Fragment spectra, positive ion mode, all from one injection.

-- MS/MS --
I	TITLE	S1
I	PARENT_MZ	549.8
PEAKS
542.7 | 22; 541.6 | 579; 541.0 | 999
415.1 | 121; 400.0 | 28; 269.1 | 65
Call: Reads as inorganic or metal-containing ion. (p = 0.65). Observed at 2063 s.

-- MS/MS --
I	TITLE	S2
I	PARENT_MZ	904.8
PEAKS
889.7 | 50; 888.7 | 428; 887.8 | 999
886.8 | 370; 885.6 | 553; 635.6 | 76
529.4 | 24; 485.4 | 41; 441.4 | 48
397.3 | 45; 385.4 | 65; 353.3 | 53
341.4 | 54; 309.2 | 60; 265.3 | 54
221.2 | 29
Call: Best ion formula, uncertain: C57H110NO6+. Observed at 1642 s.

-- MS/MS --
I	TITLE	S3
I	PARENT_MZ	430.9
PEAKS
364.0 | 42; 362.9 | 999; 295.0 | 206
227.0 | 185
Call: Reads as inorganic or metal-containing ion. (p = 0.65). Observed at 1593 s.

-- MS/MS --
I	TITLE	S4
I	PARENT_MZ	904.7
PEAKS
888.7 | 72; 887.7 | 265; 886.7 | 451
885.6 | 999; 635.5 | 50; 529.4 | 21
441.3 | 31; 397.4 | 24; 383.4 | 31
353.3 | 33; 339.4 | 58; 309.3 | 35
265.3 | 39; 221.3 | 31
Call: Best ion formula, uncertain: C58H98NO6+. Observed at 1653 s.

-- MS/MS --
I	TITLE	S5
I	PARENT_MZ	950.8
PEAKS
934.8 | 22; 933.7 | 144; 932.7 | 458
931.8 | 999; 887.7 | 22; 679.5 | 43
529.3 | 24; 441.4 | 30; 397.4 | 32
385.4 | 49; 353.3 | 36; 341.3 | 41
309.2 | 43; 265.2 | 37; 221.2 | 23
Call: Best ion formula, uncertain: C61H108NO6+. Observed at 1724 s.

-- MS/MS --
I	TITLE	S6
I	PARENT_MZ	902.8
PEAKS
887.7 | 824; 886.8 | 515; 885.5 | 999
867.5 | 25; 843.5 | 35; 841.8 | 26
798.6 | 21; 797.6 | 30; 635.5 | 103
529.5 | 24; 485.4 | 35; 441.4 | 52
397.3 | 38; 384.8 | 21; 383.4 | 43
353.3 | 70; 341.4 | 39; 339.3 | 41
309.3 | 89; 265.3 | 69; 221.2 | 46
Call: Best ion formula, uncertain: C57H108NO6+. Observed at 1642 s.

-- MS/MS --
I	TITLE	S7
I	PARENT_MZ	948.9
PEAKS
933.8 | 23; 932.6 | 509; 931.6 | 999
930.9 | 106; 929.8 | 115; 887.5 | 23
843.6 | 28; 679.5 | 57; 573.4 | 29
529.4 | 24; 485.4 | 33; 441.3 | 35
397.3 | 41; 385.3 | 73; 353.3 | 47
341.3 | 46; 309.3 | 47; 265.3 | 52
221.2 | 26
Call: Best ion formula, uncertain: C60H118NO6+. Observed at 1725 s.

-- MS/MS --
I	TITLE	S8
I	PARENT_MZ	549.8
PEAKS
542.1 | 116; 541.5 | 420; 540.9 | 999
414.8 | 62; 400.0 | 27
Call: Reads as inorganic or metal-containing ion. (p = 0.65). Observed at 2080 s.

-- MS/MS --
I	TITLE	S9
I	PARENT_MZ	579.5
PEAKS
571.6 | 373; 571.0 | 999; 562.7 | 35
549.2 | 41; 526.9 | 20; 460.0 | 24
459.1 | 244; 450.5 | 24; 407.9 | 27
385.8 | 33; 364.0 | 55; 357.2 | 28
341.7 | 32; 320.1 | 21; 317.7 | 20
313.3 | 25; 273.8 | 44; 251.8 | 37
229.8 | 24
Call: Reads as inorganic or metal-containing ion. (p = 0.65). Observed at 2521 s.

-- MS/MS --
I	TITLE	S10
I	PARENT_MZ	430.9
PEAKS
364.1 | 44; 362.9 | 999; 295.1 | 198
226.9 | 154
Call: Reads as inorganic or metal-containing ion. (p = 0.65). Observed at 1599 s.

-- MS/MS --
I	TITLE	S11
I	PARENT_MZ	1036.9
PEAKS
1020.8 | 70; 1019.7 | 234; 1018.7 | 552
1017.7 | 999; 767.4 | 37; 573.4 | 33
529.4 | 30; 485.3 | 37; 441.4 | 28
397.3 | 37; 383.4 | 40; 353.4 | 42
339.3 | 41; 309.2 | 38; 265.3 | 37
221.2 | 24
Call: Best ion formula, uncertain: C67H122NO6+. Observed at 1972 s.

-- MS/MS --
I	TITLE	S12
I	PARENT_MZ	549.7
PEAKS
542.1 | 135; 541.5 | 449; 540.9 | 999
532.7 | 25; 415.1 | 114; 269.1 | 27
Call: Reads as inorganic or metal-containing ion. (p = 0.65). Observed at 2078 s.

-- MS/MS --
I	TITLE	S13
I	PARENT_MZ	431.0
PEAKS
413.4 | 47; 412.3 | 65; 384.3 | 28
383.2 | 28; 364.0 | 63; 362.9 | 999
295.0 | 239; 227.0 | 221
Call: Reads as inorganic or metal-containing ion. (p = 0.65). Observed at 1598 s.

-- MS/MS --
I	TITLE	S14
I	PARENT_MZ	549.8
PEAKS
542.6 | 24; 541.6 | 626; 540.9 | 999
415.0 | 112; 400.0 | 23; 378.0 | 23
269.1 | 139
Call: Reads as inorganic or metal-containing ion. (p = 0.65). Observed at 2053 s.

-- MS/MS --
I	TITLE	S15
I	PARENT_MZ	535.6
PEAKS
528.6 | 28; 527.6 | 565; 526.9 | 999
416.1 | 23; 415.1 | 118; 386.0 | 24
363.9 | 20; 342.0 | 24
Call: Reads as inorganic or metal-containing ion. (p = 0.65). Observed at 2151 s.

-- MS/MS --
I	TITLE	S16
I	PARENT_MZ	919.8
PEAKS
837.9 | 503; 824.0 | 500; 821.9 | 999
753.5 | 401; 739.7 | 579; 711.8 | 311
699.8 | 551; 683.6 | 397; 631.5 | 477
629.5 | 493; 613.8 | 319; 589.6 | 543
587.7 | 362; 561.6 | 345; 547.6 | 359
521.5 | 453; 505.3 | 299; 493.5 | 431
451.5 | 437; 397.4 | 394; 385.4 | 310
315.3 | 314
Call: Best ion formula, uncertain: C57H111N2O6+. Another ion of the same compound would help confirm this. Observed at 1684 s.

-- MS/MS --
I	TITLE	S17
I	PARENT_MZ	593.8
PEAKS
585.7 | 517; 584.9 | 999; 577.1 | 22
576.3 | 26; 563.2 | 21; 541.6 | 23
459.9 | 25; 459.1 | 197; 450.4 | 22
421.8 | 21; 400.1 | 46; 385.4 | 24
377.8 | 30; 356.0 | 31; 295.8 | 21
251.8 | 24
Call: Reads as inorganic or metal-containing ion. (p = 0.65). Observed at 2446 s.

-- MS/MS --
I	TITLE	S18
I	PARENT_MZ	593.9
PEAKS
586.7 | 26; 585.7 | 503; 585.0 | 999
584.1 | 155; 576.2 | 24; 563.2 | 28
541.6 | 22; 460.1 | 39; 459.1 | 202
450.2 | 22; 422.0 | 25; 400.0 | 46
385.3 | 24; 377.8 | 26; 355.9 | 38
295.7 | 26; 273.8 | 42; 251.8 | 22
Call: Reads as inorganic or metal-containing ion. (p = 0.65). Observed at 2448 s.

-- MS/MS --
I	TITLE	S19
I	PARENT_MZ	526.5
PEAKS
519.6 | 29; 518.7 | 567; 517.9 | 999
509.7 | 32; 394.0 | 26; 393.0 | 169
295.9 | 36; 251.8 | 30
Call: Reads as inorganic or metal-containing ion. (p = 0.65). Observed at 1968 s.

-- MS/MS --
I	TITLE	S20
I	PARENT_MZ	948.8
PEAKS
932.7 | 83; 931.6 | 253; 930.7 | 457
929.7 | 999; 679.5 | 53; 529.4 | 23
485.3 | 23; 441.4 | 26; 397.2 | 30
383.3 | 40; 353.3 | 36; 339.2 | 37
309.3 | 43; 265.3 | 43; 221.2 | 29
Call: Best ion formula, uncertain: C61H106NO6+. A better scan would help confirm this. Observed at 1744 s.

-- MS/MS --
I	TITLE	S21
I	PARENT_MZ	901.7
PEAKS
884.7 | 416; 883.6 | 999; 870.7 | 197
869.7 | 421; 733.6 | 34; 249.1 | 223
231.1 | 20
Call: Best ion formula, uncertain: C57H98NaO6+. Observed at 2287 s.

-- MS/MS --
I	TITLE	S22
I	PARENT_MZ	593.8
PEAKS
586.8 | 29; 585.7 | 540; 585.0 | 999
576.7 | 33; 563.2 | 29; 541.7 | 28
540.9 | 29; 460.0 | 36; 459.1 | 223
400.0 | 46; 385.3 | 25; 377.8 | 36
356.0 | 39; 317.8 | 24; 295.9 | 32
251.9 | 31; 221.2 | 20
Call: Reads as inorganic or metal-containing ion. (p = 0.65). Observed at 2438 s.

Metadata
Species: Halalkaliarchaeum desulfuricum
Acquired on: LTQ XL
Setting: hypersaline lake isolate
Material: archaeal biomass lipid extract
Dataset: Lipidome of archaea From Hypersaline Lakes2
Tags: amylolytic natronoarchaea, sulfur-respiring haloarchaea, hypersaline lakes, lipids, archaea
Repository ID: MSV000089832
